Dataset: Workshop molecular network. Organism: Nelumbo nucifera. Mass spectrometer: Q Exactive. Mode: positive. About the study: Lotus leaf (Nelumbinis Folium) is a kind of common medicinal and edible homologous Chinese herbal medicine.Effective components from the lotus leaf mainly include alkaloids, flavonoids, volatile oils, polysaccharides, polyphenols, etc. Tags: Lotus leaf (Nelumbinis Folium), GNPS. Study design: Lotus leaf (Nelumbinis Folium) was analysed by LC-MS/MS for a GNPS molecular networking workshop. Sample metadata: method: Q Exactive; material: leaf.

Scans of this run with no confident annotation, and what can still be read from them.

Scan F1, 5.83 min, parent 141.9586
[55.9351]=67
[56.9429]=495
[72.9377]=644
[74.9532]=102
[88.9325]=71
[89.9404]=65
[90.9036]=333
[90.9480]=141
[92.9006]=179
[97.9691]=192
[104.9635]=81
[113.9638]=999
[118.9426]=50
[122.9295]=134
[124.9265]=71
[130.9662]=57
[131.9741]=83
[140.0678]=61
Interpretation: Likely inorganic or metal-containing ion. (p = 0.80)

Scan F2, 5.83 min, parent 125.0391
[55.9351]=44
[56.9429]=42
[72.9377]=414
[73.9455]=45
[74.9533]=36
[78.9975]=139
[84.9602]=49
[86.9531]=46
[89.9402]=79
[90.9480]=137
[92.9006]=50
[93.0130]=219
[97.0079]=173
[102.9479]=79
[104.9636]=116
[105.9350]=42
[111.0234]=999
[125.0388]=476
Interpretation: Neutral losses: C2H4 to 97.0079, CH4O to 93.0130, C2H6O to 78.9975. No confident formula. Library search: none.

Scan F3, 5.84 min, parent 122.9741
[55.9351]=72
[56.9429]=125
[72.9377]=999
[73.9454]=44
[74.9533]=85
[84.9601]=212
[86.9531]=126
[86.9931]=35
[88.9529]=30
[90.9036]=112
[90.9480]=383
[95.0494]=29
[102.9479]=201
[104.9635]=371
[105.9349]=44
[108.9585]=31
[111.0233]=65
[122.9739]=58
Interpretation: Likely inorganic or metal-containing ion. (p = 0.80)

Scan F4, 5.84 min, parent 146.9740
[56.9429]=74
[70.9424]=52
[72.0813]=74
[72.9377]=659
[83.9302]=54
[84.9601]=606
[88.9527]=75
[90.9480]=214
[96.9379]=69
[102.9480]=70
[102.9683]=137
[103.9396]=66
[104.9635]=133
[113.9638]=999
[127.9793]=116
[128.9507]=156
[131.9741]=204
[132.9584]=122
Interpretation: Likely inorganic or metal-containing ion. (p = 0.80)

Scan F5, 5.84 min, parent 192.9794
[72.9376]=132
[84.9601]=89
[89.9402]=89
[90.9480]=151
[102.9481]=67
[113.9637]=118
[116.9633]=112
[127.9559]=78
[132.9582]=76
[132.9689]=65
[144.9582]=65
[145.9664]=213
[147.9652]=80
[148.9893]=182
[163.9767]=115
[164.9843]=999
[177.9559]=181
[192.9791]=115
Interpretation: Likely inorganic or metal-containing ion. (p = 0.80)

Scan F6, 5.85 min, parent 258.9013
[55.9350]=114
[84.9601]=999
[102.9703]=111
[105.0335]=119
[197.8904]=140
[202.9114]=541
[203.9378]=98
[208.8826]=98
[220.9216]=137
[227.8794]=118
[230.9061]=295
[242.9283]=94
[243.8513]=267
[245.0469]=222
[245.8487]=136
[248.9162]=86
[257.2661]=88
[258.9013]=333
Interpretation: Likely inorganic or metal-containing ion. (p = 0.65)

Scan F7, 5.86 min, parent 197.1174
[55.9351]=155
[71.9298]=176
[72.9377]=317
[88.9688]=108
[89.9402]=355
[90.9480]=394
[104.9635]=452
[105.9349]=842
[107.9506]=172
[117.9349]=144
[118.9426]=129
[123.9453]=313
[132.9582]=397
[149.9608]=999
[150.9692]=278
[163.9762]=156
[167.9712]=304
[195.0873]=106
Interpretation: Ion formula probably C11H17O3+. Much of the strong signal is not assigned to this ion.

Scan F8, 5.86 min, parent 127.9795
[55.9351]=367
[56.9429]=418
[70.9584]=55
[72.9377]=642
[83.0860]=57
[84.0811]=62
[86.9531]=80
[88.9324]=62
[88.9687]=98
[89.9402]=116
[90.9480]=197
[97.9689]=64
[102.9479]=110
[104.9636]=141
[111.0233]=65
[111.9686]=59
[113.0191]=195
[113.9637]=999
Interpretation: Reads as iron adduct ion (FeC3H6NO+). (p = 0.97)
